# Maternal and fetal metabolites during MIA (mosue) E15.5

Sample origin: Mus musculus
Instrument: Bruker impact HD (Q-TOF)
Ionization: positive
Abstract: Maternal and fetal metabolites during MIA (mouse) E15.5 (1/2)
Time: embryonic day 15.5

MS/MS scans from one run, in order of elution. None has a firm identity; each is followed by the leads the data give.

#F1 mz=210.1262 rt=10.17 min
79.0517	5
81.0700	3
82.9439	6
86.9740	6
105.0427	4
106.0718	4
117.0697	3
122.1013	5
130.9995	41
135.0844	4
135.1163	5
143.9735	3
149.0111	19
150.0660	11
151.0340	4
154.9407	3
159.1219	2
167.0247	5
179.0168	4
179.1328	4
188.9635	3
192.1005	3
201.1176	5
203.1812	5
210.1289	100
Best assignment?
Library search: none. No confident formula. Small ions: 135.1163 C10H15+, 117.0697 C9H9+, 81.0700 C6H9+.

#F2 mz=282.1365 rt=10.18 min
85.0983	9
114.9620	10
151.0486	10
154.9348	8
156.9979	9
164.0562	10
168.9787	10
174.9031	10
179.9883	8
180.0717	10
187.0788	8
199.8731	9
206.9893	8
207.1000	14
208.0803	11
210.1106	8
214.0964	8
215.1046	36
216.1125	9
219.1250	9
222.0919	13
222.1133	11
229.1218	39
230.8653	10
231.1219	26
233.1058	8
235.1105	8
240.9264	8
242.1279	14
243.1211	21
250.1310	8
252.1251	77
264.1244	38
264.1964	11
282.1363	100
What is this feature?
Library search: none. Candidate ion formulas, none certain: C14H21ClN3O+ (score 0.13, explains 49%). Precursor loses H2O to 264.1244, CH2O to 252.1251, C2H4O2 to 222.1133.

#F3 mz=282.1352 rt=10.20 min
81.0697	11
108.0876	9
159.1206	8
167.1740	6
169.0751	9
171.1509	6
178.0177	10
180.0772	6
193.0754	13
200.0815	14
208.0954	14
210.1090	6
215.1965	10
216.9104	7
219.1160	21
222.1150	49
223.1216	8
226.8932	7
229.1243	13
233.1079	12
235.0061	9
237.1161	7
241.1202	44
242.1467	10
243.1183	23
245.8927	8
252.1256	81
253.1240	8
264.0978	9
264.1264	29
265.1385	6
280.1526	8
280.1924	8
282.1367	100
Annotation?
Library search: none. Candidate ion formulas, none certain: C14H21ClN3O+ (score 0.22, explains 44%). Small ions: 81.0697 C6H9+.

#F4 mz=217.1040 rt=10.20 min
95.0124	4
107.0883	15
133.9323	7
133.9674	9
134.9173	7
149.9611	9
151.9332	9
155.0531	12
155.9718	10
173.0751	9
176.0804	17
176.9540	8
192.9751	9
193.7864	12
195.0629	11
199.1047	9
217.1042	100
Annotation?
Reads as inorganic or metal-containing ion. A better scan would help confirm this. (p = 0.77)

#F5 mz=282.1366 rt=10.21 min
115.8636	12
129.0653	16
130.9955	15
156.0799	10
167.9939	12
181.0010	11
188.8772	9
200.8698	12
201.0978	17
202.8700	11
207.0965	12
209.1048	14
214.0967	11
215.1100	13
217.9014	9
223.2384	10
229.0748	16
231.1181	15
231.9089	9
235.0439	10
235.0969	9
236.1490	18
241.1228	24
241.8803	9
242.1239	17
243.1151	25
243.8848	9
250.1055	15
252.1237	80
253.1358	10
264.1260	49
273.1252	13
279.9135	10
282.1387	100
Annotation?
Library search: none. No confident formula. Precursor loses H2O to 264.1260, CH2O to 252.1237.

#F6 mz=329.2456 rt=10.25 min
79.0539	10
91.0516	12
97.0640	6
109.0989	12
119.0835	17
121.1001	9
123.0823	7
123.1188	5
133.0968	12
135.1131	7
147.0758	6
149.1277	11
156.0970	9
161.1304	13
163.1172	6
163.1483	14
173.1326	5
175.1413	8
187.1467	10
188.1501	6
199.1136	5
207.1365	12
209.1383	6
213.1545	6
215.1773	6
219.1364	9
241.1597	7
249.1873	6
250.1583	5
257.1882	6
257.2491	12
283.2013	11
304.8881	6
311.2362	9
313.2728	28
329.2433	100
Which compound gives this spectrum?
Ion formula C22H33O2+; adduct and structure open.

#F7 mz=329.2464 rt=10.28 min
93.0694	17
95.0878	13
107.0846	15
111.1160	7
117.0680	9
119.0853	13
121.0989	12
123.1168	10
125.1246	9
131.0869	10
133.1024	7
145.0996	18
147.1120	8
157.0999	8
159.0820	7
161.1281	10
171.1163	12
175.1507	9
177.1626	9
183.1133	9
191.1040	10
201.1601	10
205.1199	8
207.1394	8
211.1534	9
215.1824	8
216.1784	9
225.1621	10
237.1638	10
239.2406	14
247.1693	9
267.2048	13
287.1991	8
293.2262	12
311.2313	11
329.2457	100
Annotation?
Ion formula C22H33O2+; adduct and structure open.

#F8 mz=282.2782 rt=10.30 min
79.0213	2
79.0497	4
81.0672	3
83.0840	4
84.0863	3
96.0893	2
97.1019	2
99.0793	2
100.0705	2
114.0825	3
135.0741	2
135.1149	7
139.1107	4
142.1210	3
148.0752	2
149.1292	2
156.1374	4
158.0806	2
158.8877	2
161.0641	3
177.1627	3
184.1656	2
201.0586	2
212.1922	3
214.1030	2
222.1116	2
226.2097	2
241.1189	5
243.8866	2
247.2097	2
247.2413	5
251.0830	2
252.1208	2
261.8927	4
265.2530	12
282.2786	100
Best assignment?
Ion formula C18H36NO+; adduct and structure open.

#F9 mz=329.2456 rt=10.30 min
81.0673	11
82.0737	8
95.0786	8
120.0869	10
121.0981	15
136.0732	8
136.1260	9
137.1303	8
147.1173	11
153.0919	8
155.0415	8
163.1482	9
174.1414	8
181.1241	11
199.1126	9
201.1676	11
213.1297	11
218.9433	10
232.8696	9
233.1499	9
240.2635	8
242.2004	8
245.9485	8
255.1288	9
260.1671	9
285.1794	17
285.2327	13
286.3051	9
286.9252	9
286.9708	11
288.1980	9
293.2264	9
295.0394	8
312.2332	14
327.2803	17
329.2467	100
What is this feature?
Ion formula C22H33O2+; adduct and structure open. A better scan would help confirm this. Some main peaks are unassigned, so the spectrum may be mixed.

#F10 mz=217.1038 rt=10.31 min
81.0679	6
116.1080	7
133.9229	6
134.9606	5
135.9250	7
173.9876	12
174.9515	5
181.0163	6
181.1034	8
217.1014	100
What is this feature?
Reads as inorganic or metal-containing ion. A better scan would help confirm this. (p = 0.74)

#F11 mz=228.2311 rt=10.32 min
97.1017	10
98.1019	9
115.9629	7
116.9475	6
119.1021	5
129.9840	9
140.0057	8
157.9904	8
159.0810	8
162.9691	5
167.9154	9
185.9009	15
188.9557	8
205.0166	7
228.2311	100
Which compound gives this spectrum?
Ion formula probably C14H30NO+. A better scan would help confirm this.

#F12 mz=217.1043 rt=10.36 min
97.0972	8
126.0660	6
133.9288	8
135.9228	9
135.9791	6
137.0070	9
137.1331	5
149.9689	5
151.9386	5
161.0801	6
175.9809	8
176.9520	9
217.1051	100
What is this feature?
Reads as inorganic or metal-containing ion. A better scan would help confirm this. (p = 0.76)

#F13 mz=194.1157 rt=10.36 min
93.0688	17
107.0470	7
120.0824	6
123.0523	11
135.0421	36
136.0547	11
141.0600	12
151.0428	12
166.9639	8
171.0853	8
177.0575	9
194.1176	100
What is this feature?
Ion formula probably C11H16NO2+. A better scan would help confirm this.

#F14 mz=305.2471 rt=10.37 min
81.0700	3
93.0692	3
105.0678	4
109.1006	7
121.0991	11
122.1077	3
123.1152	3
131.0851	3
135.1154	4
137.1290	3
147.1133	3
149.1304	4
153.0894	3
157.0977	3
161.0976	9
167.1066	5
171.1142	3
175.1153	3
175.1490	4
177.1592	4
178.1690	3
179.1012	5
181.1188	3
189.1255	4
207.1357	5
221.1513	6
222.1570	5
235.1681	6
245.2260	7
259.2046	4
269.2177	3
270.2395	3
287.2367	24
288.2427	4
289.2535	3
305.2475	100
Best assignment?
Tentatively the lipid FA 20:4 (C20H32O2, [M+H]+). (p = 0.52)

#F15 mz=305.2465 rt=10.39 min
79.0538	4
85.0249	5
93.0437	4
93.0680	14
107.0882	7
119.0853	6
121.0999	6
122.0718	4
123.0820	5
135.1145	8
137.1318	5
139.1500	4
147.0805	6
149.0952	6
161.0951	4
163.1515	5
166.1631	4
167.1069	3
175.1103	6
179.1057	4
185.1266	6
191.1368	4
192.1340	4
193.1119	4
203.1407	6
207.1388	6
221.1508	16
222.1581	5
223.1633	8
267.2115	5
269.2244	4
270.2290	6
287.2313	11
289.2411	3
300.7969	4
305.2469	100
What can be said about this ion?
Ion formula C20H33O2+; adduct and structure open.
